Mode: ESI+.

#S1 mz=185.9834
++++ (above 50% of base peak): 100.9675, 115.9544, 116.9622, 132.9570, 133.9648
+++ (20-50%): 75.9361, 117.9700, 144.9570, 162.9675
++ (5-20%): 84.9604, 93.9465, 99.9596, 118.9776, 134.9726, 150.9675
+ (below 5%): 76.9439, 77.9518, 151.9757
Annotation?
Reads as inorganic or metal-containing ion. It comes off at 31 s.

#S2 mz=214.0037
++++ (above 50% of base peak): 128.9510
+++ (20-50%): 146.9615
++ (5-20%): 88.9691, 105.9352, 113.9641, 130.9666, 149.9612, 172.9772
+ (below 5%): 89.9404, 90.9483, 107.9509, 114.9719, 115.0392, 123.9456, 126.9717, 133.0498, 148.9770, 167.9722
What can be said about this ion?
Reads as inorganic or metal-containing ion. It comes off at 41 s.

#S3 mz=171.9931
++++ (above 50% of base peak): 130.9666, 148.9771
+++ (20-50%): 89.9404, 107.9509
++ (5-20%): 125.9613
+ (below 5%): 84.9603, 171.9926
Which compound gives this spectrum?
Reads as inorganic or metal-containing ion. It comes off at 82 s.

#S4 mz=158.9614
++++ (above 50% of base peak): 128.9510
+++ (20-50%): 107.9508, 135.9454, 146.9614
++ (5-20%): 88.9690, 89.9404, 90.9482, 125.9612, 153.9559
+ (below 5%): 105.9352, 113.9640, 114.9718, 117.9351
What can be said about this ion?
Reads as inorganic or metal-containing ion. It comes off at 19 s.

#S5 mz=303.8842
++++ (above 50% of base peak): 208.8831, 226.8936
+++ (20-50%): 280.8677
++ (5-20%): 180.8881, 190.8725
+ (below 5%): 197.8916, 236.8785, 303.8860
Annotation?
Reads as inorganic or metal-containing ion. It comes off at 20 s.

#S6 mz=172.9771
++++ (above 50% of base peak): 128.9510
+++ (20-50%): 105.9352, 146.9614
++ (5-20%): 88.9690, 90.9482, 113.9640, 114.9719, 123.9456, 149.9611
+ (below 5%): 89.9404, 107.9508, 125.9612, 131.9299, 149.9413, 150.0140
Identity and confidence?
Reads as inorganic or metal-containing ion. It comes off at 44 s.

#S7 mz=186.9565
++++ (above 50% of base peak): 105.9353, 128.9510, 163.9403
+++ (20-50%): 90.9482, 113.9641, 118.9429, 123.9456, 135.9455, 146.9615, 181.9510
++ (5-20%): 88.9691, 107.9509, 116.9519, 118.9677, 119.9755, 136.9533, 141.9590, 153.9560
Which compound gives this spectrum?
Reads as inorganic or metal-containing ion. It comes off at 30 s.

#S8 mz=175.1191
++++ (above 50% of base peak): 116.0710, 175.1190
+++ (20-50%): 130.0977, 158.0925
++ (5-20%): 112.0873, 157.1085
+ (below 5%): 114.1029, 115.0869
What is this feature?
[M+H]+ of C6H14N4O2, probably Arginine, NC(N)=NCCCC(N)C(=O)O. Likely class: Carboxylic acids and derivatives. It comes off at 33 s.
Ranked candidates for C6H14N4O2 [M+H]+: Arginine, NC(N)=NCCCC(N)C(=O)O (0.89); other (0.11)
Fragment ions: 112.0873 C5H10N3+ (loss of CH5NO2); 116.0710 C5H10NO2+ (piece *CCCC(N)C(=O)O); 130.0977 C5H12N3O+ (loss of CH3NO); 157.1085 C6H13N4O+ (loss of H2O); 158.0925 C6H12N3O2+ (loss of NH3); 175.1190 C6H15N4O2+ (precursor)

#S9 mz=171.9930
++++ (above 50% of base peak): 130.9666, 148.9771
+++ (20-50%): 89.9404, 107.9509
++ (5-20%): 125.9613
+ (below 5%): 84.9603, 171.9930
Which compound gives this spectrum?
Reads as inorganic or metal-containing ion. It comes off at 30 s.

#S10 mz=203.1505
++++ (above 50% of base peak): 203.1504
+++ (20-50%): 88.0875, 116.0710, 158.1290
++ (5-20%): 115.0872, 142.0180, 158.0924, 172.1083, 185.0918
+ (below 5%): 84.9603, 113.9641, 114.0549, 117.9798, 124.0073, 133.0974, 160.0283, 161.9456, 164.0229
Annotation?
[M+H]+ of C8H18N4O2; best candidate, uncertain: Symmetric dimethylarginine, CN=C(NC)NCCCC(N)C(=O)O. Likely class: Carboxylic acids and derivatives. It comes off at 34 s.
Ranked candidates for C8H18N4O2 [M+H]+: Symmetric dimethylarginine, CN=C(NC)NCCCC(N)C(=O)O (0.50); N,N-dimethylarginine, [H]N=C(NCCCC(N)C(=O)O)N(C)C (0.12); other (0.38)
Fragment ions: 88.0875 C3H10N3+; 114.0549 C5H8NO2+ (loss of C3H11N3); 115.0872 C5H11N2O+ (loss of C3H8N2O); 116.0710 C5H10NO2+ (loss of C3H9N3); 133.0974 C5H13N2O2+ (loss of C3H6N2); 158.0924 C6H12N3O2+ (loss of C2H7N); 158.1290 C7H16N3O+ (loss of CH3NO); 172.1083 C7H14N3O2+ (loss of CH5N); 203.1504 C8H19N4O2+ (precursor)

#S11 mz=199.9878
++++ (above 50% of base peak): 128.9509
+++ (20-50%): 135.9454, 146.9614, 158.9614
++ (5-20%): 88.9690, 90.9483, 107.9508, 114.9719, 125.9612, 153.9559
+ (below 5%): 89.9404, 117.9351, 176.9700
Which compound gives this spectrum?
Reads as inorganic or metal-containing ion. It comes off at 68 s.

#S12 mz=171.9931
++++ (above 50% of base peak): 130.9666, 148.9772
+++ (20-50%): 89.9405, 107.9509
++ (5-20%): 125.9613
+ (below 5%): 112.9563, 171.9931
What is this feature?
Reads as inorganic or metal-containing ion. It comes off at 56 s.

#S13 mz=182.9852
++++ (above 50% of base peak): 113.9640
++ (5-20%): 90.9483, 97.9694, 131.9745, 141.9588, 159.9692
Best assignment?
Reads as inorganic or metal-containing ion. It comes off at 98 s.

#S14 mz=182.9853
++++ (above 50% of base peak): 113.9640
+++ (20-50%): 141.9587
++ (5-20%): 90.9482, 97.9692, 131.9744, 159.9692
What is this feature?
Reads as inorganic or metal-containing ion. It comes off at 20 s.

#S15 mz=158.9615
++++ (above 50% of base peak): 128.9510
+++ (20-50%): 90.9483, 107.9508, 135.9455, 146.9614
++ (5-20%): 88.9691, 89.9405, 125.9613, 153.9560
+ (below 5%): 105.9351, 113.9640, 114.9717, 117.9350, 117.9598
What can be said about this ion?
Reads as inorganic or metal-containing ion. It comes off at 52 s.

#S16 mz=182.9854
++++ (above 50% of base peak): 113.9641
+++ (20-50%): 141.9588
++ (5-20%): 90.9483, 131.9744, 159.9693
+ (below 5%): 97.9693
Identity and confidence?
Reads as inorganic or metal-containing ion. It comes off at 40 s.

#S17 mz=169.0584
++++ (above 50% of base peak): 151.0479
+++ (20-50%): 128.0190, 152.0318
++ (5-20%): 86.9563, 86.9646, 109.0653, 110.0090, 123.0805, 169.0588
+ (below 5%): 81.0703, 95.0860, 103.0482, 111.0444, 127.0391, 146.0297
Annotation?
[M+Na]+ of C5H10N2O3, probably Glutamine, NC(=O)CCC(N)C(=O)O. Likely class: Carboxylic acids and derivatives. It comes off at 37 s.
Ranked candidates for C5H10N2O3 [M+Na]+: Glutamine, NC(=O)CCC(N)C(=O)O (0.89); other (0.11)
Fragment ions: 151.0479 C5H8N2NaO2+ (loss of H2O); 152.0318 C5H7NNaO3+ (loss of NH3); 169.0588 C5H10N2NaO3+ (precursor)

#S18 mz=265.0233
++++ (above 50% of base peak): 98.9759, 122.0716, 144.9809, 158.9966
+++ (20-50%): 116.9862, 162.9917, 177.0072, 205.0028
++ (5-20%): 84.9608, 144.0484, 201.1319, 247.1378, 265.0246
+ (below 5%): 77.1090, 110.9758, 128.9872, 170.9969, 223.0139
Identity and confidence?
Probably not a sample metabolite as such: calcium adduct ion, CaC7H13O8+. This scan alone may not settle the call. It comes off at 40 s.

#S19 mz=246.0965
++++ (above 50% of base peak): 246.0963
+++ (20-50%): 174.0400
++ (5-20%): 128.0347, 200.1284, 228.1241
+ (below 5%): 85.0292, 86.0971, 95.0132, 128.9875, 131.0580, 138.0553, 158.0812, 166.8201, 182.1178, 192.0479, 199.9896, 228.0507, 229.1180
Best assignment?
Fragments with one fitting formula: 138.0553 C7H8NO2+, 128.0347 C5H6NO3+, 95.0132 C5H3O2+, 86.0971 C5H12N+, 85.0292 C4H5O2+. It comes off at 39 s.

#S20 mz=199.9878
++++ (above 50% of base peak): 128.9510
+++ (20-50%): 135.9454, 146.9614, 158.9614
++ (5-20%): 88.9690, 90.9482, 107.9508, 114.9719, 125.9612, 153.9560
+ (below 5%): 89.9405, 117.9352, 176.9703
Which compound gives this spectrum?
Reads as inorganic or metal-containing ion. It comes off at 25 s.

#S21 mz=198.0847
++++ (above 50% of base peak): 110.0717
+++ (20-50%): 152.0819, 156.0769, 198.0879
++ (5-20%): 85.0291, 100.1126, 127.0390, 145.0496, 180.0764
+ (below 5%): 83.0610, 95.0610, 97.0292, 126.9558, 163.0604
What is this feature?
C8H12N3O3+; most likely C8H11N3O3 as [M+H]+. No structure assigned. It comes off at 36 s.
Fragment ions: 85.0291 C4H5O2+; 95.0610 C5H7N2+; 110.0717 C5H8N3+ (loss of C3H4O3); 127.0390 C6H7O3+ (loss of C2H5N3); 152.0819 C7H10N3O+ (loss of CH2O2); 156.0769 C6H10N3O2+ (loss of C2H2O); 198.0879 C8H12N3O3+ (precursor)

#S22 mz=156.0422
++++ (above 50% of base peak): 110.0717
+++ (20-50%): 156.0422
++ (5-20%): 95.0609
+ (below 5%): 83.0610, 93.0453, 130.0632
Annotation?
Unassigned. It comes off at 36 s.

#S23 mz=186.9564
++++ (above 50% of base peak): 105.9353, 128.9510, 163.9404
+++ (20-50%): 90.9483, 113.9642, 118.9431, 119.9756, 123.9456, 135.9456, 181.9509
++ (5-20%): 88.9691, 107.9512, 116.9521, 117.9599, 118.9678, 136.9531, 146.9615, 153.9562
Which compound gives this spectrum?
Reads as inorganic or metal-containing ion. It comes off at 59 s.

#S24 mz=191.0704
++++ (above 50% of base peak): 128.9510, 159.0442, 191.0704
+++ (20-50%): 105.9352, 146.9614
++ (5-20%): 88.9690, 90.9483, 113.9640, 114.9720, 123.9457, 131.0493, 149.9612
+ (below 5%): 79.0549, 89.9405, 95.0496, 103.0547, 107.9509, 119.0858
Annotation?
Composition C11H11O3+; not identified further. Some main peaks are unassigned, so the spectrum may be mixed. It comes off at 48 s.

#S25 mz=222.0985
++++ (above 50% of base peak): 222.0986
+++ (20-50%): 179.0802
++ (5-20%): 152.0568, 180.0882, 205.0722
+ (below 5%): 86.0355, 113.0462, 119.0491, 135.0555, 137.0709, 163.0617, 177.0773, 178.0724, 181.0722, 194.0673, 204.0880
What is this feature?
Tentative composition C9H12N5O2+. It comes off at 99 s.
Fragment ions: 135.0555 C7H7N2O+ (loss of C2H5N3O); 152.0568 C5H6N5O+ (loss of C4H6O); 163.0617 C7H7N4O+ (loss of C2H5NO); 178.0724 C7H8N5O+ (loss of C2H4O); 179.0802 C7H9N5O+•; 180.0882 C7H10N5O+ (loss of C2H2O); 194.0673 C7H8N5O2+ (loss of C2H4); 205.0722 C9H9N4O2+ (loss of NH3); 222.0986 C9H12N5O2+ (precursor)

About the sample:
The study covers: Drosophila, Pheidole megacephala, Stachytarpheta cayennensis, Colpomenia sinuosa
MS platform: Q Exactive
Method: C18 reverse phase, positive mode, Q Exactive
Material: insect
Extract: methanol-water (4:1)
Latitude and longitude as deposited: 21.62 N, 158.02 W
Study: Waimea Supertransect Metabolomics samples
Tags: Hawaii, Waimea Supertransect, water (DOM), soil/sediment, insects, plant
